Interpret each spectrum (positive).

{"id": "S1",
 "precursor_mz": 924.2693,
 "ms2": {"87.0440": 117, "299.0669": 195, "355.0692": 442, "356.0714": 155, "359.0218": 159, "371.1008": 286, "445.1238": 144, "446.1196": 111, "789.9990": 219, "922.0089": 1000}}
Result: Reads as siloxane background ion. A better scan would help confirm this. Estimated probability 0.93. Retention time: 9.9 min.

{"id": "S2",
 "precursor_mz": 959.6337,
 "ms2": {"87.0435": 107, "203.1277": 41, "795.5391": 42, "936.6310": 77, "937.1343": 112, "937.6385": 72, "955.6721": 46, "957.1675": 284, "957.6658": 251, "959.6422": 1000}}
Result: By mass alone: 87.0435 C4H7O2+. No formula scored well. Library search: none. Retention time: 9.9 min.

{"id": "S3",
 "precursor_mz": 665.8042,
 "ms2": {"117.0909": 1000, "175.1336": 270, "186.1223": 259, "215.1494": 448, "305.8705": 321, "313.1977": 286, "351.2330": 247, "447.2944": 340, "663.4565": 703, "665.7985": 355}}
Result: Reads as inorganic or metal-containing ion. A better scan would help confirm this. Estimated probability 0.78. Retention time: 9.9 min.

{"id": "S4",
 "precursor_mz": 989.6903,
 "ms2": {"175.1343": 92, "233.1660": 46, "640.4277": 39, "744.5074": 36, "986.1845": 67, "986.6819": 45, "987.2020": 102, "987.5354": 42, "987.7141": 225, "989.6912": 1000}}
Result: No formula scored well. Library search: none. Retention time: 9.9 min.

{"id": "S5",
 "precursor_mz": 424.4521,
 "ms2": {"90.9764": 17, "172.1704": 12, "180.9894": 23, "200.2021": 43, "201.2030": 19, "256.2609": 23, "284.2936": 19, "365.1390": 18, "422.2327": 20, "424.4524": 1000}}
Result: Tentative composition C28H58NO+. A better scan would help confirm this. Retention time: 9.9 min.

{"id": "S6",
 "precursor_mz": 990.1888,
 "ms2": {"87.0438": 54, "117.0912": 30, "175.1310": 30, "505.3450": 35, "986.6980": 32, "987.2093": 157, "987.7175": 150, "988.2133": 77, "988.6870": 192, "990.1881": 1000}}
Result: By mass alone: 117.0912 C6H13O2+, 87.0438 C4H7O2+. No formula scored well. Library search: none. Retention time: 9.9 min.

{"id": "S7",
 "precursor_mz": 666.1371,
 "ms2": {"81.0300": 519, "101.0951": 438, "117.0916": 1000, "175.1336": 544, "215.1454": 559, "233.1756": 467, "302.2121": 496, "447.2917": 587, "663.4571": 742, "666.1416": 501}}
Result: Reads as inorganic or metal-containing ion. A better scan would help confirm this. Estimated probability 0.55. Retention time: 10.0 min.

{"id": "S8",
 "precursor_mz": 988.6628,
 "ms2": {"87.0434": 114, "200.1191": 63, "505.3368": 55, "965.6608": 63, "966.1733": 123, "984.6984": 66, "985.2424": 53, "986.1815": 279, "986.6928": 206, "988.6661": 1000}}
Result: By mass alone: 87.0434 C4H7O2+. No formula scored well. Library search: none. Retention time: 10.0 min.

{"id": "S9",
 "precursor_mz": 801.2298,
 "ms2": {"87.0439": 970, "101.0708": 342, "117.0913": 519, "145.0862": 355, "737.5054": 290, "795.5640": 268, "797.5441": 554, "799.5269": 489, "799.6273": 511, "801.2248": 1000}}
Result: By mass alone: 145.0862 C7H13O3+, 117.0913 C6H13O2+, 101.0708 C4H9N2O+, 87.0439 C4H7O2+. No formula scored well. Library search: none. Retention time: 10.2 min.

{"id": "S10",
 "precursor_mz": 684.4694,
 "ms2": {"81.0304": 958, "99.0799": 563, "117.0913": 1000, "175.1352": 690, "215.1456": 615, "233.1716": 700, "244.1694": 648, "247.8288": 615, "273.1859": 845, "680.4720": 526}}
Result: Tentative composition C37H66NO10+. Retention time: 10.2 min.

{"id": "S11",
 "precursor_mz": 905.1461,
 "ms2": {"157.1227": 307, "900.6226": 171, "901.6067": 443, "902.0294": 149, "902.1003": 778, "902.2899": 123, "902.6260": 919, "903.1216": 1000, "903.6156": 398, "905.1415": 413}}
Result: By mass alone: 157.1227 C9H17O2+. No formula scored well. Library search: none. Retention time: 10.2 min.

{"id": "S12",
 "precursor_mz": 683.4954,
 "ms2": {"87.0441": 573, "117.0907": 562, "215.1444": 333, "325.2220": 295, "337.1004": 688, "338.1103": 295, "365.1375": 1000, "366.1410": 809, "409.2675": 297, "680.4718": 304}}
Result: By mass alone: 87.0441 C4H7O2+. No formula scored well. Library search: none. Retention time: 10.2 min.

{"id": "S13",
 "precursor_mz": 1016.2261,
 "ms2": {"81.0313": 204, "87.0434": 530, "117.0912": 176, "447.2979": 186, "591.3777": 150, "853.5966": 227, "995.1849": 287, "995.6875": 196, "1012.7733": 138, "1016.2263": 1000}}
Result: By mass alone: 117.0912 C6H13O2+, 87.0434 C4H7O2+. No formula scored well. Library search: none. Retention time: 10.3 min.

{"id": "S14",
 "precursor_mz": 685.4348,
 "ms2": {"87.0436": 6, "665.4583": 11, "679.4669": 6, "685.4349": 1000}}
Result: Tentative composition C42H63NaO4P+. This ion alone may not settle the call. Retention time: 10.3 min.

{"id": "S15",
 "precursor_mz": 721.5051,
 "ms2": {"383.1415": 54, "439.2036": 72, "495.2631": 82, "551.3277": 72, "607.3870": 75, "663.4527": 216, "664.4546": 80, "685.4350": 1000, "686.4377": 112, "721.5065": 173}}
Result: Tentative composition C44H70N2O4P+. This ion alone may not settle the call. Much of the strong signal is not assigned to this ion. Retention time: 10.3 min.

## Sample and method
Source: Homo sapiens
Mass spectrometer: maXis
This injection: material: feces
Project: Danone fermentation study
